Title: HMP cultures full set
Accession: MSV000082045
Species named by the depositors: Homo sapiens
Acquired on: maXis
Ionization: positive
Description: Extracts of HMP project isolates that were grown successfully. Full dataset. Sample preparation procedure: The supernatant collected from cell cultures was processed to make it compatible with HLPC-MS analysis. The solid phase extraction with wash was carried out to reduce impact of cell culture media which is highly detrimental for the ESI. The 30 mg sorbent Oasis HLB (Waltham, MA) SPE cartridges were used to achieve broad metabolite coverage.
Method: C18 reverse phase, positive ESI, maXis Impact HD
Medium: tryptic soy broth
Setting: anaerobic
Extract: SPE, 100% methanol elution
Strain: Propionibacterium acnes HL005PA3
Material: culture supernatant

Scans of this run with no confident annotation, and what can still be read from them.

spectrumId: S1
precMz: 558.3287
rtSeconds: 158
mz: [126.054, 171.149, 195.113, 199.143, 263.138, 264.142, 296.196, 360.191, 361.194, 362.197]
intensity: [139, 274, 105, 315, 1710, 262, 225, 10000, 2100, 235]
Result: Likely CC(C)C(N)C(=O)NC(C(=O)N1CCCC1C(=O)N1CCCC1C(=O)NC(Cc1ccccc1)C(=O)O)C(C)C or a close isomer (C29H43N5O6, [M+H]+). Likely class: Polypeptides. (p = 0.78).
Annotated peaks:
  263.138 C14H19N2O3+
  360.191 C19H26N3O4+ loss of C10H18N2O2
Ranked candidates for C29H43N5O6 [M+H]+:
  CC(C)C(N)C(=O)NC(C(=O)N1CCCC1C(=O)N1CCCC1C(=O)NC(Cc1ccccc1)C(=O)O)C(C)C (78%)
  other (22%)

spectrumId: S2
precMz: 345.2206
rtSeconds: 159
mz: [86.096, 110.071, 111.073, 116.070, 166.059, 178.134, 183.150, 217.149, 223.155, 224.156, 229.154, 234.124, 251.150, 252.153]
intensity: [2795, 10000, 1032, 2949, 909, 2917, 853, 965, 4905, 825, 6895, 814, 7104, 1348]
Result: Likely magnesium adduct ion: MgC13H34N2O5Na+. (p = 0.51)

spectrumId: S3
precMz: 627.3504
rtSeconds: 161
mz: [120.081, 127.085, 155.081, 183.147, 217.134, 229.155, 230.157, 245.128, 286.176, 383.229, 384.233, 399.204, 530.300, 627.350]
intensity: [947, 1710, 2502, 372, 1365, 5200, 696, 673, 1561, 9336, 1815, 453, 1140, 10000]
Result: Likely Isoleucine, L-prolyl-phenylalanyl-prolylglycyl-prolyl-, CCC(C)C(NC(=O)C1CCCN1C(=O)CNC(=O)C1CCCN1C(=O)C(Cc1ccccc1)NC(=O)C1CCCN1)C(=O)O or a close isomer (C32H46N6O7, [M+H]+). (p = 0.70).
Annotated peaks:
  120.081 C8H10N+
  155.081 C7H11N2O2+
  217.134 C13H17N2O+
  229.155 C11H21N2O3+
  245.128 C14H17N2O2+
  286.176 C13H24N3O4+
  383.229 C18H31N4O5+
  399.204 C21H27N4O4+
  627.350 precursor
Ranked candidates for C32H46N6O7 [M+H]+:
  Isoleucine, L-prolyl-phenylalanyl-prolylglycyl-prolyl-, CCC(C)C(NC(=O)C1CCCN1C(=O)CNC(=O)C1CCCN1C(=O)C(Cc1ccccc1)NC(=O)C1CCCN1)C(=O)O (70%)
  CC(C)CC(NC(=O)C1CCCN1C(=O)CNC(=O)C1CCCN1C(=O)C(Cc1ccccc1)NC(=O)C1CCCN1)C(=O)O (in silico) (3%)
  other (27%)

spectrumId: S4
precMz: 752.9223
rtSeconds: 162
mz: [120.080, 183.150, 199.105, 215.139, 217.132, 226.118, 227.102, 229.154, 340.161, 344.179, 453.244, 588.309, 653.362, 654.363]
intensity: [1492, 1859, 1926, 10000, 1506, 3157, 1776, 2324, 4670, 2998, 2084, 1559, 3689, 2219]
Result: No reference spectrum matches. Formula: undetermined. Fragments with one fitting formula: 120.080 C8H10N+.

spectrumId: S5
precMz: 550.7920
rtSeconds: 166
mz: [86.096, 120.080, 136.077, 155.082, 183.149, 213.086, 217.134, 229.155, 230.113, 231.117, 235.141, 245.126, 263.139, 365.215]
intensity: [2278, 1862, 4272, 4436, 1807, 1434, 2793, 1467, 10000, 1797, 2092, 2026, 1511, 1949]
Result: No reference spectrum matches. Formula: undetermined. Fragments with one fitting formula: 120.080 C8H10N+, 86.096 C5H12N+. Often a marker: 120.080 (phenylalanine immonium), 86.096 (leucine or isoleucine immonium); isomers are possible.

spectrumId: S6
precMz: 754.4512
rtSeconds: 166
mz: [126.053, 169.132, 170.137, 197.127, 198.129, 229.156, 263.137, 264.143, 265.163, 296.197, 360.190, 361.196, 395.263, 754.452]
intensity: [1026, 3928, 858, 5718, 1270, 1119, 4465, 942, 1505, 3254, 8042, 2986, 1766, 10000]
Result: Likely formula C39H59N7O8 ([M+H]+, ion C39H60N7O8+). (p = 0.80).
Annotated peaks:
  169.132 C9H17N2O+
  229.156 C11H21N2O3+
  296.197 C15H26N3O3+
  754.452 precursor
Ranked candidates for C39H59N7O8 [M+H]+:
  CC(C)C(N)C(=O)N1CCCC1C(=O)NC(C(=O)NC(C(=O)N1CCCC1C(=O)N1CCCC1C(=O)NC(Cc1ccccc1)C(=O)O)C(C)C)C(C)C (in silico) (20%)
  other (80%)

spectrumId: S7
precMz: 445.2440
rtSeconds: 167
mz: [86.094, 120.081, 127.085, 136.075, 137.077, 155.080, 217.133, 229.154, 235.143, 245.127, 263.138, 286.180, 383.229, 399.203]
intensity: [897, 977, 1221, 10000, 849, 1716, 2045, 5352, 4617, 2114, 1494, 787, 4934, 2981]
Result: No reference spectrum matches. Formula candidates: C23H33N4O5+ (score 0.12, explains 90%). Losses from the precursor: C2H6O to 399.203. Fragments with one fitting formula: 120.081 C8H10N+.

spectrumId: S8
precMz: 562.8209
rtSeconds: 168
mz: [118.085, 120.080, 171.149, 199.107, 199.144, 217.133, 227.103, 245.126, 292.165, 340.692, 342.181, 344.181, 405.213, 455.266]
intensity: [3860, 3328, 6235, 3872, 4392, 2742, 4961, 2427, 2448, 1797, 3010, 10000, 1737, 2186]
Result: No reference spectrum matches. Formula: undetermined. Fragments with one fitting formula: 118.085 C5H12NO2+.

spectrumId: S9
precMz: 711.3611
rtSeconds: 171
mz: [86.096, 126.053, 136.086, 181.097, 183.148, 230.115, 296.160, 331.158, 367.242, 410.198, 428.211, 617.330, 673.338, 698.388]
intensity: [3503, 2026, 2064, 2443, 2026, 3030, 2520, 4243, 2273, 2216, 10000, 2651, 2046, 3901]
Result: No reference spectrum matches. Formula: undetermined. Fragments with one fitting formula: 86.096 C5H12N+. Often a marker: 86.096 (leucine or isoleucine immonium); isomers are possible.

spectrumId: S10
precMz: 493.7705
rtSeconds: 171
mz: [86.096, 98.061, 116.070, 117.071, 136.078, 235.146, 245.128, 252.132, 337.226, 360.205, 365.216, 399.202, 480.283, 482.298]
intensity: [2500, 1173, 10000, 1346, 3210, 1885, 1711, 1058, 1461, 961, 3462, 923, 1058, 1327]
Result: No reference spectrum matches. Formula: undetermined. Fragments with one fitting formula: 116.070 C5H10NO2+, 98.061 C5H8NO+, 86.096 C5H12N+. Often a marker: 86.096 (leucine or isoleucine immonium); isomers are possible.

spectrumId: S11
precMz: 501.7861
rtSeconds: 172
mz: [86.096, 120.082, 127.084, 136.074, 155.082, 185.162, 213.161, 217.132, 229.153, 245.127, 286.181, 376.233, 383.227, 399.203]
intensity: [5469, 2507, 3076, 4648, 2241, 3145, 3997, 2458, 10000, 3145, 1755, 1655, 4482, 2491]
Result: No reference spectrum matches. Formula: undetermined. Fragments with one fitting formula: 120.082 C8H10N+, 86.096 C5H12N+. Often a marker: 120.082 (phenylalanine immonium), 86.096 (leucine or isoleucine immonium); isomers are possible.

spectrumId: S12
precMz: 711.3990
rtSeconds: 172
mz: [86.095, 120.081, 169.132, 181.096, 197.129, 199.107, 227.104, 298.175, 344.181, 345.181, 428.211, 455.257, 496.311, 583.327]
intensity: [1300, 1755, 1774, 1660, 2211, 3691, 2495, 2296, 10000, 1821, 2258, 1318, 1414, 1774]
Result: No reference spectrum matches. Formula: undetermined. Fragments with one fitting formula: 120.081 C8H10N+. Often a marker: 120.081 (phenylalanine immonium); isomers are possible.

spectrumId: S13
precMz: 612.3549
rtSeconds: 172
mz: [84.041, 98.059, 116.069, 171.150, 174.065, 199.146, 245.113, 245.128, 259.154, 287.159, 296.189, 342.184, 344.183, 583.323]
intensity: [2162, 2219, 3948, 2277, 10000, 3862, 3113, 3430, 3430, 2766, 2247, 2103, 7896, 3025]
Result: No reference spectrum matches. Formula: undetermined. Fragments with one fitting formula: 171.150 C9H19N2O+, 116.069 C5H10NO2+.

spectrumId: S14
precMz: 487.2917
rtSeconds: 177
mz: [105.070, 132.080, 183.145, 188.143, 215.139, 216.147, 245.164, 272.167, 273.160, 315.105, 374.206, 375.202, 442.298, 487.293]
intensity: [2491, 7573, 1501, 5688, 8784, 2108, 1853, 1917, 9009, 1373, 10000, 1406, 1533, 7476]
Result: Ion formula probably C26H39N4O5+. (p = 0.53).
Annotated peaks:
  105.070 C8H9+
  132.080 C9H10N+
  188.143 C13H18N+
  215.139 C10H19N2O3+
  245.164 C15H21N2O+
  273.160 C16H21N2O2+
  374.206 C20H28N3O4+ loss of C6H11NO
  375.202 C19H27N4O4+ loss of C7H12O
  487.293 precursor

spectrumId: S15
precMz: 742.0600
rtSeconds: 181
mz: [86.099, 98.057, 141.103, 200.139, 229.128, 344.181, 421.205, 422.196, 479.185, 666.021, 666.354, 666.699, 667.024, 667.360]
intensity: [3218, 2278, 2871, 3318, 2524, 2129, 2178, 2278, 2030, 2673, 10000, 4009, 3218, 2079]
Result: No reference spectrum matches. Formula: undetermined. Losses from the precursor: C2H5NO2 to 667.024.
